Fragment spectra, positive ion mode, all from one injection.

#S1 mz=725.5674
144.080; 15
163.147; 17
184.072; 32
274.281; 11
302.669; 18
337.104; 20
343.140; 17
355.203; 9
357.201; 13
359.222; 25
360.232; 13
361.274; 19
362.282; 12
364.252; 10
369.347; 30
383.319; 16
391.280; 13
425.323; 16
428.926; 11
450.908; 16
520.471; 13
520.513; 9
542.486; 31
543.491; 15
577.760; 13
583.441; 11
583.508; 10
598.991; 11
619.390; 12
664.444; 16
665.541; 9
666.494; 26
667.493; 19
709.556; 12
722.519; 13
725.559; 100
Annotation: Ion formula probably C41H78N2O6P+. This scan alone may not settle the call. RT 8.3 min.
Fragment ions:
725.559 C41H78N2O6P+ precursor
666.494 C38H69NO6P+ (C3H9N lost)
665.541 C39H74N2O4P+ (C2H4O2 lost)
520.513 C34H66NO2+
425.323 C25H46O3P+
369.347 C22H45N2O2+
163.147 C12H19+
144.080 C10H10N+

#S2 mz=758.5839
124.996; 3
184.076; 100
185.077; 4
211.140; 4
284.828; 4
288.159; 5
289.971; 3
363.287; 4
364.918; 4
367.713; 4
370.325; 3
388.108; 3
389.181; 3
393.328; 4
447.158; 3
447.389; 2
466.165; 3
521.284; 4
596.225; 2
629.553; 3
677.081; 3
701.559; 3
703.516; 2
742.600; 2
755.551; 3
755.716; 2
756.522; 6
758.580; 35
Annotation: A weak lead: SM 36:4;O3, C41H77N2O7P, [M+NH4]+. RT 8.1 min.

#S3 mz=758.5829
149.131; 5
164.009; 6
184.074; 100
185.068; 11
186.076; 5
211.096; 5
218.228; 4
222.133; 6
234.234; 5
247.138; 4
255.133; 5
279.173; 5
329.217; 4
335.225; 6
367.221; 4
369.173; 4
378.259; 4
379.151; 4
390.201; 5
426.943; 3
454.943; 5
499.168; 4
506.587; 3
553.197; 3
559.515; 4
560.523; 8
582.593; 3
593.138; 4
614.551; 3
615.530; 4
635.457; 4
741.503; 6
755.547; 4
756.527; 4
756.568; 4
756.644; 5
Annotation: C42H81NO8P+; most likely C42H80NO8P as [M+H]+. No structure assigned. This scan alone may not settle the call. RT 8.6 min.
Fragment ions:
559.515 C37H67O3+
335.225 C20H31O4+
222.133 C9H20NO5+
211.096 C11H15O4+
184.074 C5H15NO4P+

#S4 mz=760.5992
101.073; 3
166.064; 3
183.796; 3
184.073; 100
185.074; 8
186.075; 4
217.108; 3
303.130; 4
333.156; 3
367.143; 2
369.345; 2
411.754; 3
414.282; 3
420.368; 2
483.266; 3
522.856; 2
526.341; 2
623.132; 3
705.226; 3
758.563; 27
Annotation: Likely the lipid PC 34:1 (C42H82NO8P, [M+H]+). This scan alone may not settle the call. RT 8.0 min.
Fragment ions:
184.073 C5H15NO4P+

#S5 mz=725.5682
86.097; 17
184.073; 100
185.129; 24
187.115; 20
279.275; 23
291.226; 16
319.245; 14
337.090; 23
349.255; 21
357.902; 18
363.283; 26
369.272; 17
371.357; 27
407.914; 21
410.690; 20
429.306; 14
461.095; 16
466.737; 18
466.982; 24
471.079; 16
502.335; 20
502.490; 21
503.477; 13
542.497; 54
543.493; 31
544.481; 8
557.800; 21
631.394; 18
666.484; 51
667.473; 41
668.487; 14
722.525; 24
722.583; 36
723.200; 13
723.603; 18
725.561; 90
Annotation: A weak lead: SM 36:4;O2, C41H77N2O6P, [M+H]+. This scan alone may not settle the call. RT 8.2 min.
Fragment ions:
725.561 C41H78N2O6P+ precursor
666.484 C38H69NO6P+ (C3H9N lost)
542.497 C36H64NO2+
502.335 C26H49NO6P+
319.245 C24H31+
185.129 C9H17N2O2+
184.073 C5H15NO4P+
86.097 C5H12N+

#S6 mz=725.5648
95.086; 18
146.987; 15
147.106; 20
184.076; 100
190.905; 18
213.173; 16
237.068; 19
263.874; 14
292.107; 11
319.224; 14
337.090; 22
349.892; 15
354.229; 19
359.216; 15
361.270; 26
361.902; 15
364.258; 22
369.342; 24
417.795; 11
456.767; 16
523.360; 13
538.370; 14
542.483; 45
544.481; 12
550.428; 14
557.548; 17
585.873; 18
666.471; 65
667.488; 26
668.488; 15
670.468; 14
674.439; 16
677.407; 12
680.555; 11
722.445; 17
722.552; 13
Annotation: Ion formula probably C41H78N2O6P+. RT 8.3 min.

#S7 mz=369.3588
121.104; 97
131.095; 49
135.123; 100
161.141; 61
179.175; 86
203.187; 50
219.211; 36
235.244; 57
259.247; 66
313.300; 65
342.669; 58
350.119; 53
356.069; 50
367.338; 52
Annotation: Ion formula probably C27H45+. This scan alone may not settle the call. RT 8.5 min.

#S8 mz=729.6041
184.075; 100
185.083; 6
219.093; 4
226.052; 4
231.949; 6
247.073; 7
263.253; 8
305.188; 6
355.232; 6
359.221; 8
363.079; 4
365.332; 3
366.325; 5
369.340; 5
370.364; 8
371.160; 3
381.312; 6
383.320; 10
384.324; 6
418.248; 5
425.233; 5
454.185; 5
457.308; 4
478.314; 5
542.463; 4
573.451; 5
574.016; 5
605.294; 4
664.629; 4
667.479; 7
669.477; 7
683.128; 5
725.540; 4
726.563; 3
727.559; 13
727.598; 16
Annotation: Likely the lipid SM 36:2;O2 (C41H81N2O6P, [M+H]+). This scan alone may not settle the call. RT 8.1 min.

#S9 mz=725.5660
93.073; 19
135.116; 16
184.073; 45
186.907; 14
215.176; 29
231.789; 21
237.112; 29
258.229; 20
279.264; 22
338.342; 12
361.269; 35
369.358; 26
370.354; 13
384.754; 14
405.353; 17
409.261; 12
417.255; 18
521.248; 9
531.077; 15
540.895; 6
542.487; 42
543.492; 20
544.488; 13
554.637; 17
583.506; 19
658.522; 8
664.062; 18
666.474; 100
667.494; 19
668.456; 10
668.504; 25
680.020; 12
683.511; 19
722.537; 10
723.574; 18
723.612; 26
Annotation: Ion formula probably C41H78N2O6P+. RT 8.2 min.

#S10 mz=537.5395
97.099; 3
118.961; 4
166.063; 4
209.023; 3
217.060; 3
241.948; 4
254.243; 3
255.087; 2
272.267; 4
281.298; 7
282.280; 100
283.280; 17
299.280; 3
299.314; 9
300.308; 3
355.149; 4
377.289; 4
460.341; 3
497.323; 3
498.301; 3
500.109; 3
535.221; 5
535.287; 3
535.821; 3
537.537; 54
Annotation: [M+H]+ of C34H68N2O2; a weak lead is N-[2-(hexadecanoylamino)ethyl]hexadecanamide, CCCCCCCCCCCCCCCC(=O)NCCNC(=O)CCCCCCCCCCCCCCC or something close to it. Class: Fatty Acyls. RT 8.5 min.
Fragment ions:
537.537 C34H69N2O2+ precursor
282.280 C18H36NO+
281.298 C18H37N2+
Chance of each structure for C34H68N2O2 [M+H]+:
N-[2-(hexadecanoylamino)ethyl]hexadecanamide, CCCCCCCCCCCCCCCC(=O)NCCNC(=O)CCCCCCCCCCCCCCC, p=0.43
none of these, p=0.57

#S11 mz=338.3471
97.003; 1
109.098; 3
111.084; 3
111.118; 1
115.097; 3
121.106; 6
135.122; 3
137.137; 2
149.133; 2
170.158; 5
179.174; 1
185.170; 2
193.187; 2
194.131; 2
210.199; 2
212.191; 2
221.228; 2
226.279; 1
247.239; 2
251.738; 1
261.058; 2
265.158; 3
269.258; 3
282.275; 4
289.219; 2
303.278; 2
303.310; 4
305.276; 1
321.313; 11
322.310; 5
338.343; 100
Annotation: Ion formula probably C22H44NO+. This scan alone may not settle the call. RT 8.3 min.

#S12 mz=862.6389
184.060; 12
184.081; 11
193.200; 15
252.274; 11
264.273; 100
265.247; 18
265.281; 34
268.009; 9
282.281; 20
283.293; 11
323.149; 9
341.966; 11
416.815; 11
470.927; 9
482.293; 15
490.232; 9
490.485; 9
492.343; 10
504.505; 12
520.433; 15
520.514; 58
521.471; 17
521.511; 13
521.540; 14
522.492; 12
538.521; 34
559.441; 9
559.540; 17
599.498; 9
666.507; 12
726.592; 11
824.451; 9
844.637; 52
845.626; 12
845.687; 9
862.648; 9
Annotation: Likely the lipid Hex2Cer 34:1;O2 (C46H87NO13, [M+H]+). RT 8.5 min.
Fragment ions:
726.592 C42H80NO8+
538.521 C34H68NO3+
522.492 C33H64NO3+
520.514 C34H66NO2+
520.433 C32H58NO4+
482.293 C22H44NO10+
323.149 C17H23O6+
282.281 C18H36NO+
268.009 C10H6NO8+
264.273 C18H34N+
184.081 C5H14NO6+
184.060 C8H10NO4+

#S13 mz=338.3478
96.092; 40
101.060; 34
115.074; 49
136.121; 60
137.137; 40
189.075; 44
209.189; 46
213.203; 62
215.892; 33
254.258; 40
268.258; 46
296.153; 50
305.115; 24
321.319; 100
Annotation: Ion formula probably C22H44NO+. This scan alone may not settle the call. RT 8.2 min.

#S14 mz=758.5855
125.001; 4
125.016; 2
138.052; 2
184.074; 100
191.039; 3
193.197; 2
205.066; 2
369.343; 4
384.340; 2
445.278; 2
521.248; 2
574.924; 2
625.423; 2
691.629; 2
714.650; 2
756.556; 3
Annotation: A weak lead: SM 36:4;O3, C41H77N2O7P, [M+NH4]+. RT 8.1 min.

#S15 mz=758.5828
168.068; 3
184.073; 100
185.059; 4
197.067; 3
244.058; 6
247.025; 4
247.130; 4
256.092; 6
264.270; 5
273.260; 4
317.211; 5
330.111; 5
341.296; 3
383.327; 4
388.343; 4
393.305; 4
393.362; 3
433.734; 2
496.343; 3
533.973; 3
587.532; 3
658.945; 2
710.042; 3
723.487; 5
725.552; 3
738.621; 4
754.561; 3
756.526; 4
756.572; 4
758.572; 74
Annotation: Likely the lipid PC 34:2 (C42H80NO8P, [M+H]+). This scan alone may not settle the call. RT 8.0 min.
Fragment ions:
758.572 C42H81NO8P+ precursor
388.343 C22H46NO4+
317.211 C20H29O3+
264.270 C18H34N+
244.058 C6H15NO7P+
184.073 C5H15NO4P+

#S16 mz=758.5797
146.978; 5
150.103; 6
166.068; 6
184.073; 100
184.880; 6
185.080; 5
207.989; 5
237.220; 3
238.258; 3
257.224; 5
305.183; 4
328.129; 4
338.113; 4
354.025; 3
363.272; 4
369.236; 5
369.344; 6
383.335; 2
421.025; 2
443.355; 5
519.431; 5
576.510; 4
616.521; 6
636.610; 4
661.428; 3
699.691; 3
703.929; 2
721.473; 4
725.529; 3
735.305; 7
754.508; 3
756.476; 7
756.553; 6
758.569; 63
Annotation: A weak lead: PC 34:2, C42H80NO8P, [M+H]+. RT 8.4 min.
Fragment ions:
758.569 C42H81NO8P+ precursor
185.080 C9H13O4+
184.073 C5H15NO4P+

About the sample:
Source: Homo sapiens
MS platform: maXis
Study design: Cultures of human cells and their media were analysed by LC-MS on a maXis instrument.
Preparation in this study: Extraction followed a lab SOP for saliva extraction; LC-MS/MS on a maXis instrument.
Sample: material: cell culture; method: maXis
Title: Human cell cultures
